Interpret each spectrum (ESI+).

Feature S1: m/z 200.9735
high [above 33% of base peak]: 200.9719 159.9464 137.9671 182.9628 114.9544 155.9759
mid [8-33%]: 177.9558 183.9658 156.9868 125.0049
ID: Reads as inorganic or metal-containing ion. RT = 13.2 min

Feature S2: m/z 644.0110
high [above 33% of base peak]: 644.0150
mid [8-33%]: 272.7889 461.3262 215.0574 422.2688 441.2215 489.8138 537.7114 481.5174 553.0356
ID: Reads as inorganic or metal-containing ion. RT = 13.9 min

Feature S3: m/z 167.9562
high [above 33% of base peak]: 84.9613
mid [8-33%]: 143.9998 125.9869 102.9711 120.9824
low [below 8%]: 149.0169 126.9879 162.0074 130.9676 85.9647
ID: Reads as inorganic or metal-containing ion. RT = 13.9 min

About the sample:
Source: Mus musculus
Instrument: maXis 4G
Preparation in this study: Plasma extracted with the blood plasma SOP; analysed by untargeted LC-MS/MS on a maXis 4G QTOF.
This injection: group: germ-free mouse
Data set: Nobel twin study blood plasma
Accession: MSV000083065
